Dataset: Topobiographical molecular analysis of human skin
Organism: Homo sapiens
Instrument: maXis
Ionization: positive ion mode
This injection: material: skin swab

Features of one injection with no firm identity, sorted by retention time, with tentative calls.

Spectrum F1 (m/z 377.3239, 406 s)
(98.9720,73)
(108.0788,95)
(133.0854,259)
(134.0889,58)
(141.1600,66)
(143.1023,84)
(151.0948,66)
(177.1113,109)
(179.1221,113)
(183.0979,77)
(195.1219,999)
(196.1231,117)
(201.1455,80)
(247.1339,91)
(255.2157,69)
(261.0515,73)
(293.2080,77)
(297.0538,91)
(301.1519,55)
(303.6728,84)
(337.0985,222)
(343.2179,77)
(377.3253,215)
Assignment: C21H45O5+; most likely C21H44O5 as [M+H]+. No structure assigned. This scan alone may not settle the call. (p = 0.80).
Candidates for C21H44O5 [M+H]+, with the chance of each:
- 0.27 2-[2-[2-(2-tridecoxyethoxy)ethoxy]ethoxy]ethanol, CCCCCCCCCCCCCOCCOCCOCCOCCO
- 0.07 2-[2-[2-(2-tridecan-6-yloxyethoxy)ethoxy]ethoxy]ethanol, CCCCCCCC(CCCCC)OCCOCCOCCOCCO
- 0.05 2-[2-[2-(2-tridecan-7-yloxyethoxy)ethoxy]ethoxy]ethanol, CCCCCCC(CCCCCC)OCCOCCOCCOCCO
- 0.04 2-[2-[2-(2-tridecan-5-yloxyethoxy)ethoxy]ethoxy]ethanol, CCCCCCCCC(CCCC)OCCOCCOCCOCCO
- 0.57 not listed

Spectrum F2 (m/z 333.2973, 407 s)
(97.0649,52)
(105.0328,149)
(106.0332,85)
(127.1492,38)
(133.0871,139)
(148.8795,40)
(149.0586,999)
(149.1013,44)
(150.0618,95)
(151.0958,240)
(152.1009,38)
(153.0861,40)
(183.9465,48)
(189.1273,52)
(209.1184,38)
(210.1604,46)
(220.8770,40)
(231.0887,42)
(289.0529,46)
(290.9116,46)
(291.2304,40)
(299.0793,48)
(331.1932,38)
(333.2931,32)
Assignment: The ion is C19H41O4+. This scan alone may not settle the call.

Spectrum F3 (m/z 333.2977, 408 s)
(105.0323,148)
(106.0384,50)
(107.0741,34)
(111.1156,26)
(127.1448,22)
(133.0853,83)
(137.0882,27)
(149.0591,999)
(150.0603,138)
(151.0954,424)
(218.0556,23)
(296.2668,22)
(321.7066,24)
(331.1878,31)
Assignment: C19H41O4+; most likely C19H40O4 as [M+H]+. No structure assigned.

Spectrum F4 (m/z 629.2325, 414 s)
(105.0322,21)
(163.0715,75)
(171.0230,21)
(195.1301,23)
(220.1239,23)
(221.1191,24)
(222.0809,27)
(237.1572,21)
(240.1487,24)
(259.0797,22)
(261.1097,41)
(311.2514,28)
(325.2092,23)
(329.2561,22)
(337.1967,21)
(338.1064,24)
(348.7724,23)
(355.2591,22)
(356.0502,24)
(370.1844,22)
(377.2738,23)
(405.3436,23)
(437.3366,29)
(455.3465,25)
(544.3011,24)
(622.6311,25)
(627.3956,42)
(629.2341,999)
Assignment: The ion is C34H38NaO10+. Another ion of the same compound would help confirm this.

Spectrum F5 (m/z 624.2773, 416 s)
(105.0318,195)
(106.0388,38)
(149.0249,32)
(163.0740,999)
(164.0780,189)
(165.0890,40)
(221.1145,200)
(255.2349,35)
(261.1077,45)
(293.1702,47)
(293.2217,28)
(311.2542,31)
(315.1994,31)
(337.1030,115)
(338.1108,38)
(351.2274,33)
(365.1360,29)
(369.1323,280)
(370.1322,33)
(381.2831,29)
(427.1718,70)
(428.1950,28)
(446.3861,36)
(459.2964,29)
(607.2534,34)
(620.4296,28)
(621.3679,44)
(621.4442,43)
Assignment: C34H42NO10+; most likely C34H38O10 as [M+NH4]+. No structure assigned. Likely class: Benzene and substituted derivatives. This scan alone may not settle the call. (p = 0.86)

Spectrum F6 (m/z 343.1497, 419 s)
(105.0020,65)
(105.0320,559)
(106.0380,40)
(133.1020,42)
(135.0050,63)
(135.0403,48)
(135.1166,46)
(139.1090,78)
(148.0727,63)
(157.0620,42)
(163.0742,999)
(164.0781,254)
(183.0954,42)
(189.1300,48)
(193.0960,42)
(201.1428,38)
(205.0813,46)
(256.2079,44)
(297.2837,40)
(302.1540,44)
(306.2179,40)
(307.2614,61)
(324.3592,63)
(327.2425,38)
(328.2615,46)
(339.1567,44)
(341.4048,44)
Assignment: [M+H]+ of C20H22O5; a weak lead is Di(propylene glycol) dibenzoate, CC(COCC(C)OC(=O)c1ccccc1)OC(=O)c1ccccc1 or something close to it. This scan alone may not settle the call. (p = 0.51).
Candidates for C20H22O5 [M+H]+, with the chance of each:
- 0.33 Di(propylene glycol) dibenzoate, CC(COCC(C)OC(=O)c1ccccc1)OC(=O)c1ccccc1
- 0.19 2-(2-benzoyloxypropoxy)propyl benzoate, CC(COC(=O)c1ccccc1)OCC(C)OC(=O)c1ccccc1
- 0.10 3-(3-benzoyloxypropoxy)propyl benzoate, O=C(OCCCOCCCOC(=O)c1ccccc1)c1ccccc1
- 0.03 3-(2-benzoyloxypropoxy)propyl benzoate, CC(COCCCOC(=O)c1ccccc1)OC(=O)c1ccccc1
- 0.35 not listed

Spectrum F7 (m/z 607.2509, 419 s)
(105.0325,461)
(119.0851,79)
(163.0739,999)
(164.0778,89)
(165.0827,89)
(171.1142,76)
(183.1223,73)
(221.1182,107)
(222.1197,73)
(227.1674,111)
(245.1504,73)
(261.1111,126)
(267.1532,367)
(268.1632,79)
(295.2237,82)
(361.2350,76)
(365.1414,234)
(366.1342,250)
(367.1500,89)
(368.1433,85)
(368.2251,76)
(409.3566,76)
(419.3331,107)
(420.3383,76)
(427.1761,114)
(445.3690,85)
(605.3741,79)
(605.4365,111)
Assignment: Best ion formula, uncertain: C34H39O10+. Another ion of the same compound would help confirm this. (p = 0.77)

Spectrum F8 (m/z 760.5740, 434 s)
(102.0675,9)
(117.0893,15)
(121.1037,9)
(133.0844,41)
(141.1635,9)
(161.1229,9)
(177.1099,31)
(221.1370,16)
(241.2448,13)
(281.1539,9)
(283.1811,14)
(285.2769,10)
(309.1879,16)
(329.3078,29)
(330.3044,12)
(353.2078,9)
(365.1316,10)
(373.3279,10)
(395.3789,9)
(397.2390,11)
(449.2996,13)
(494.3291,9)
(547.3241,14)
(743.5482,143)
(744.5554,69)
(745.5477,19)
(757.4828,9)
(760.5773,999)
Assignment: Losses from the precursor: NH3 to 743.5482. C38H82NO13+; most likely C38H78O13 as [M+NH4]+. No structure assigned. (p = 0.89).
Candidates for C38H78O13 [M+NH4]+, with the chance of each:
- 0.53 CCCCCCCCCCCCCCOCCOCCOCCOCCOCCOCCOCCOCCOCCOCCOCCOCCO
- 0.47 not listed

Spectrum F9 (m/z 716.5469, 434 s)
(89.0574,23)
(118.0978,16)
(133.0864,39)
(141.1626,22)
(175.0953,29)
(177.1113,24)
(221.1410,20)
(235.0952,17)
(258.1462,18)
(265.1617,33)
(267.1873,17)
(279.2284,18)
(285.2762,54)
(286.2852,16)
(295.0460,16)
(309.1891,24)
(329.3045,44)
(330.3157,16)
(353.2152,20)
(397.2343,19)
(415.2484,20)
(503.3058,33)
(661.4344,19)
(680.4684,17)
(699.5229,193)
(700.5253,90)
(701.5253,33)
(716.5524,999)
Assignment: Losses from the precursor: NH3 to 699.5229. Best ion formula, uncertain: C36H78NO12+. This scan alone may not settle the call. (p = 0.71)

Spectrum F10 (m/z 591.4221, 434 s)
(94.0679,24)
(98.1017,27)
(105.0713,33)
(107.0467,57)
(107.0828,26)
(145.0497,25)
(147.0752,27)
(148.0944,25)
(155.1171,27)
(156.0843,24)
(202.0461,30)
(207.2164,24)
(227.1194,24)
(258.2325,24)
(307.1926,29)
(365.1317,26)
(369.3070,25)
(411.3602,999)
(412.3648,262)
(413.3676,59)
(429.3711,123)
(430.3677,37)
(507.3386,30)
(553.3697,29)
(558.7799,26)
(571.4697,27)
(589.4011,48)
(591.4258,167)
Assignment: Losses from the precursor: C6H10O5 to 429.3711, C6H12O6 to 411.3602. [M+H]+ of C35H58O7; a weak lead is CCC(CCC(C)C1CCC2C3C(=O)C=C4CC(OC5OC(CO)C(O)C(O)C5O)CCC4(C)C3CCC12C)C(C)C or something close to it. Likely class: Steroids and steroid derivatives. (p = 0.56).
Candidates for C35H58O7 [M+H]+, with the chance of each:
- 0.56 CCC(CCC(C)C1CCC2C3C(=O)C=C4CC(OC5OC(CO)C(O)C(O)C5O)CCC4(C)C3CCC12C)C(C)C
- 0.44 not listed

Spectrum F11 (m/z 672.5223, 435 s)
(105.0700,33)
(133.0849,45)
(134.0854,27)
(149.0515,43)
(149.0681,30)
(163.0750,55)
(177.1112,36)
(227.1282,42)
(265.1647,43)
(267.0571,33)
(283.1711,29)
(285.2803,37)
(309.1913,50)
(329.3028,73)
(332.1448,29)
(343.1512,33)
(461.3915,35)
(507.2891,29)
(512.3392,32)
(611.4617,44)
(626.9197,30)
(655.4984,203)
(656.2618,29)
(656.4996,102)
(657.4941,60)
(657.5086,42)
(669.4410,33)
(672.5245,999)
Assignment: Losses from the precursor: NH3 to 655.4984. Best ion formula, uncertain: C34H74NO11+. This scan alone may not settle the call. (p = 0.71)

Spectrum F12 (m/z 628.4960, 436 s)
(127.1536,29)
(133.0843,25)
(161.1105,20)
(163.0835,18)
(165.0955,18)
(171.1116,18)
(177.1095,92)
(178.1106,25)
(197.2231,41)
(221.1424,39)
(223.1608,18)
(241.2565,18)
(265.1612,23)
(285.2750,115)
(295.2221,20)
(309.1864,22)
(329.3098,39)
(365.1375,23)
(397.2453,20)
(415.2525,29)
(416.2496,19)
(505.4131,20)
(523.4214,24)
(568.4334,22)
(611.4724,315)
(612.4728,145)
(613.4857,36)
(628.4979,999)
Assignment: Losses from the precursor: NH3 to 611.4724. [M+NH4]+ of C32H66O10; a weak lead is CCCCCCCCCCCCCCOCCOCCOCCOCCOCCOCCOCCOCCOCCO or something close to it. This scan alone may not settle the call. (p = 0.61).
Candidates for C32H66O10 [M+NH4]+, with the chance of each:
- 0.61 CCCCCCCCCCCCCCOCCOCCOCCOCCOCCOCCOCCOCCOCCO
- 0.39 not listed

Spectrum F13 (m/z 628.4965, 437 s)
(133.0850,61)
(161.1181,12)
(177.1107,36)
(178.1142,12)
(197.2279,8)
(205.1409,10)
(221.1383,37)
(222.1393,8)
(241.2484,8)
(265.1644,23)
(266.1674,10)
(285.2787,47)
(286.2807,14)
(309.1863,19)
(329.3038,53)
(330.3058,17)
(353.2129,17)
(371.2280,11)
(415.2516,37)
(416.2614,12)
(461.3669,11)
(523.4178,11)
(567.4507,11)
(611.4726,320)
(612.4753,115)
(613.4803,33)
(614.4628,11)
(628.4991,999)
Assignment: Losses from the precursor: NH3 to 611.4726. [M+NH4]+ of C32H66O10; a weak lead is CCCCCCCCCCCCCCOCCOCCOCCOCCOCCOCCOCCOCCOCCO or something close to it. Likely class: Organooxygen compounds. (p = 0.51).
Candidates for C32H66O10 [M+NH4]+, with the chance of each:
- 0.51 CCCCCCCCCCCCCCOCCOCCOCCOCCOCCOCCOCCOCCOCCO
- 0.49 not listed

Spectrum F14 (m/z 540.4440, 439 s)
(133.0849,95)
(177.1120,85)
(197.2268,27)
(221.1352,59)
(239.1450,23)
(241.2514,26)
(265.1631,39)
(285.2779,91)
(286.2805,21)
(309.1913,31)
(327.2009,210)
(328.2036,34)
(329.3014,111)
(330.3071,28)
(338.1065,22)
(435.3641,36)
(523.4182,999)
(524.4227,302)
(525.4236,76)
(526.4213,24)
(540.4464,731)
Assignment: Losses from the precursor: NH3 to 523.4182. [M+NH4]+ of C28H58O8; a weak lead is CCCCCCCCCCCCCCOCCOCCOCCOCCOCCOCCOCCO or something close to it. (p = 0.64).
Candidates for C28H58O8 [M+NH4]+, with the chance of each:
- 0.64 CCCCCCCCCCCCCCOCCOCCOCCOCCOCCOCCOCCO
- 0.36 not listed

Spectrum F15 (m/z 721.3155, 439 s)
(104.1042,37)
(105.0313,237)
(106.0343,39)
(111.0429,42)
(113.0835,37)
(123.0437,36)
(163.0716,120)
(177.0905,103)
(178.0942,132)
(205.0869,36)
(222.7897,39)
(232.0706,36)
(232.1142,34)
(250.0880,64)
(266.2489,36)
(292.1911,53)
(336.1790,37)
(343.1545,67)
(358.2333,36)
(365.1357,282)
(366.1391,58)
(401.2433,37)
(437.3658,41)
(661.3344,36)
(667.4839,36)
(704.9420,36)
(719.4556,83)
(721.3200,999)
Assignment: C38H50NaO12+; most likely C38H50O12 as [M+Na]+. No structure assigned. This scan alone may not settle the call. (p = 0.73)

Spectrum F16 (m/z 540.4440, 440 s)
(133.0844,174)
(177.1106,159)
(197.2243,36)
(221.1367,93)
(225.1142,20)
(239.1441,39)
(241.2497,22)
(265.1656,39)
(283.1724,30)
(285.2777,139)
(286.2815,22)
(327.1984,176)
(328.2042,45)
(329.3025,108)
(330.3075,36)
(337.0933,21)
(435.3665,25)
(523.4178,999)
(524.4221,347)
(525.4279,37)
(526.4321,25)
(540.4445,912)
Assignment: Losses from the precursor: NH3 to 523.4178. [M+NH4]+ of C28H58O8; a weak lead is CCCCCCCCCCCCCCOCCOCCOCCOCCOCCOCCOCCO or something close to it. (p = 0.64).
Candidates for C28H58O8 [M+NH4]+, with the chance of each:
- 0.64 CCCCCCCCCCCCCCOCCOCCOCCOCCOCCOCCOCCO
- 0.36 not listed

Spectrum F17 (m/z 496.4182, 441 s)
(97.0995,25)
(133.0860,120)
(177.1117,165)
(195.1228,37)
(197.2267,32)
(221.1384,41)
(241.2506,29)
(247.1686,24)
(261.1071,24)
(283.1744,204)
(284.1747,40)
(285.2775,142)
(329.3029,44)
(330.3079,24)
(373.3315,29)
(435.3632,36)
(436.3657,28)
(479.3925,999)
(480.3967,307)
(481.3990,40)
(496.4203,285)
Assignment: Losses from the precursor: NH3 to 479.3925. [M+NH4]+ of C26H54O7; a weak lead is 3,6,9,12,15,18-Hexaoxadotriacontan-1-ol, CCCCCCCCCCCCCCOCCOCCOCCOCCOCCOCCO or something close to it. (p = 0.65).
Candidates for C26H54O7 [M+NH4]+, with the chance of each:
- 0.65 3,6,9,12,15,18-Hexaoxadotriacontan-1-ol, CCCCCCCCCCCCCCOCCOCCOCCOCCOCCOCCO
- 0.35 not listed

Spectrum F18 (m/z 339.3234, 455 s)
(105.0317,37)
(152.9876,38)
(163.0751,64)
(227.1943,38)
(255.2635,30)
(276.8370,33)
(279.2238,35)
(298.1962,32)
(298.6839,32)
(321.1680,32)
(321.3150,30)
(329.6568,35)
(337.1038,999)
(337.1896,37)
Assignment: Best ion formula, uncertain: C22H43O2+. This scan alone may not settle the call. Some main peaks are unassigned, so the spectrum may be mixed.

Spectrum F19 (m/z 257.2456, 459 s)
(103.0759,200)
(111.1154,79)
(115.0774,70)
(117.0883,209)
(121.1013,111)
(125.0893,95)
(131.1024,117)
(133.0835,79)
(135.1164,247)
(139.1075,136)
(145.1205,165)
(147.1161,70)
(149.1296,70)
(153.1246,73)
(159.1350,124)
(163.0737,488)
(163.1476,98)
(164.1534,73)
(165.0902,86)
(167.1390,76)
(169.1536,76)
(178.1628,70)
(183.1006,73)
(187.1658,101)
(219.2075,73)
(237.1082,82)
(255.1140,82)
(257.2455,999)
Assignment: Best ion formula, uncertain: C16H33O2+. This scan alone may not settle the call.
